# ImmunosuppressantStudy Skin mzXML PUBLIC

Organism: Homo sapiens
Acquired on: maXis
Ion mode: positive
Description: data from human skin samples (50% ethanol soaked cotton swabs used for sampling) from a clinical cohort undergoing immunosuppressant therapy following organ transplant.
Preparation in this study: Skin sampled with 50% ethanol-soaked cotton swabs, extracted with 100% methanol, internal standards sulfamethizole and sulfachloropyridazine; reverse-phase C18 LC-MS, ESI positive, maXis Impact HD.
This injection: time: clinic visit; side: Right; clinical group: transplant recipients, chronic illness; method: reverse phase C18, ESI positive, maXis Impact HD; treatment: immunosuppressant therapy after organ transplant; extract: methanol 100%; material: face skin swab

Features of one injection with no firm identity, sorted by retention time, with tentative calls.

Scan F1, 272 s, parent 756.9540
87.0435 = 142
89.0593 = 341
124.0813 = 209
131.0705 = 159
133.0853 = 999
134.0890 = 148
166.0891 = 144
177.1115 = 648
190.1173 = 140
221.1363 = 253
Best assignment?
Small ions: 89.0593 C4H9O2+, 87.0435 C4H7O2+. Often a marker: 89.0593 (polyethylene glycol unit); isomers are possible. No confident formula. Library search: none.

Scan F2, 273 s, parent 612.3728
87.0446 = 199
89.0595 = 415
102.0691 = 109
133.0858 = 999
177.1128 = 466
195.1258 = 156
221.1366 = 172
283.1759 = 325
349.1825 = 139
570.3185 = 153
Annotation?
Small ions: 89.0595 C4H9O2+, 87.0446 C4H7O2+. Often a marker: 89.0595 (polyethylene glycol unit); isomers are possible. No confident formula. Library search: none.

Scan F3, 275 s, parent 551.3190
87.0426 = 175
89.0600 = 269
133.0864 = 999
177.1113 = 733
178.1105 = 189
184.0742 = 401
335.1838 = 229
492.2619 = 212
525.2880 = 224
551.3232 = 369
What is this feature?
Small ions: 89.0600 C4H9O2+. Often a marker: 89.0600 (polyethylene glycol unit); isomers are possible. No confident formula. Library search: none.

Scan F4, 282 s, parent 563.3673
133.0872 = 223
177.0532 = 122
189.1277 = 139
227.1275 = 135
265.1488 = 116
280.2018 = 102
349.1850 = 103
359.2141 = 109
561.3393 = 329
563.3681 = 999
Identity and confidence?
No confident formula. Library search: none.

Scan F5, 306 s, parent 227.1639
77.0396 = 234 = C6H5+ (loss of C7H18O3)
79.0533 = 243 = C6H7+ (loss of C7H16O3)
91.0541 = 403 = C7H7+ (loss of C6H16O3)
93.0701 = 675 = C7H9+ (loss of C6H14O3)
97.0640 = 863 = C6H9O+ (loss of C7H14O2)
107.0853 = 758 = C8H11+ (loss of C5H12O3)
133.1016 = 281
135.1169 = 727 = C10H15+ (loss of C3H8O3)
136.1212 = 246
153.1270 = 999 = C10H17O+ (loss of C3H6O2)
Best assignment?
Likely Methyl dihydrojasmonate, CCCCCC1C(=O)CCC1CC(=O)OC or a close isomer (C13H22O3, [M+H]+). (p = 0.74).
Ranked candidates for C13H22O3 [M+H]+: 0.44 Methyl dihydrojasmonate, CCCCCC1C(=O)CCC1CC(=O)OC; 0.56 not listed

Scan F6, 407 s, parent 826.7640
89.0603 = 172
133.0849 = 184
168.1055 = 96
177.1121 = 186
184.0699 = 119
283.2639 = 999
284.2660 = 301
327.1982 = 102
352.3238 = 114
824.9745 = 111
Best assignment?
Small ions: 89.0603 C4H9O2+. Often a marker: 89.0603 (polyethylene glycol unit); isomers are possible. No confident formula. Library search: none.

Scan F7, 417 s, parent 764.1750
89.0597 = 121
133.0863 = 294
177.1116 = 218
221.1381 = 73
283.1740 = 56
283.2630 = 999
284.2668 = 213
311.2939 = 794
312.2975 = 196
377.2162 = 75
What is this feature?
Small ions: 89.0597 C4H9O2+. No confident formula. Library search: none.

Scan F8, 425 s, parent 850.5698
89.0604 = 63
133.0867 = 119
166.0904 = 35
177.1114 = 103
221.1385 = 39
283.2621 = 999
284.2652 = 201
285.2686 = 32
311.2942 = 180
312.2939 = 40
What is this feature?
Small ions: 89.0604 C4H9O2+. No confident formula. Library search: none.

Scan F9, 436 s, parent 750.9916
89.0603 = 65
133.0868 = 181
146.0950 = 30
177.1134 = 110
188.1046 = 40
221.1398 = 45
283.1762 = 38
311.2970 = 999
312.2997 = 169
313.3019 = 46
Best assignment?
Small ions: 89.0603 C4H9O2+. No confident formula. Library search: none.

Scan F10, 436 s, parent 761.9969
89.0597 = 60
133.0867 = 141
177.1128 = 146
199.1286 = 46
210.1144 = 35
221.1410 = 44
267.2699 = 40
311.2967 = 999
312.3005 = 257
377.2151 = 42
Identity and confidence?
Small ions: 89.0597 C4H9O2+. No confident formula. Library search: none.

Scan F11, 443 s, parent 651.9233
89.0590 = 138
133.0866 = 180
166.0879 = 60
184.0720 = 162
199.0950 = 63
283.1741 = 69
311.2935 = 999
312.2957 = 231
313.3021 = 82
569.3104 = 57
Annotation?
Small ions: 89.0590 C4H9O2+. No confident formula. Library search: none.

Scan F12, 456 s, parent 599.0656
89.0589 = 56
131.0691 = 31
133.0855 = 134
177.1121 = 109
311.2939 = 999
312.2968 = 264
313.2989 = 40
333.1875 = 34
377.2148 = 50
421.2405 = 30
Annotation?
Ion formula probably C27H19O16+. Much of the strong signal is not assigned to this ion.

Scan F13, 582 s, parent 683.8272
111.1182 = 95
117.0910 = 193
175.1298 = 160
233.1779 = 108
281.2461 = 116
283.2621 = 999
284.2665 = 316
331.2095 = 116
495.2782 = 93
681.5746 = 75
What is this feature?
No confident formula. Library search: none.

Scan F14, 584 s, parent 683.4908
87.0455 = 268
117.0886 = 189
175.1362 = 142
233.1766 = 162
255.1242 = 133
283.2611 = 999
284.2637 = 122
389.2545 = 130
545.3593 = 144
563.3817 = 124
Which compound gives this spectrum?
No confident formula. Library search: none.

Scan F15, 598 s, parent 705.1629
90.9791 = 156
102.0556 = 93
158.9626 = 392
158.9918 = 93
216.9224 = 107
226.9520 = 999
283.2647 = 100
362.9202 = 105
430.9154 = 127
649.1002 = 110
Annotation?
Losses from the precursor: C4H8 to 649.1002. Small ions: 102.0556 C4H8NO2+. No confident formula. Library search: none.
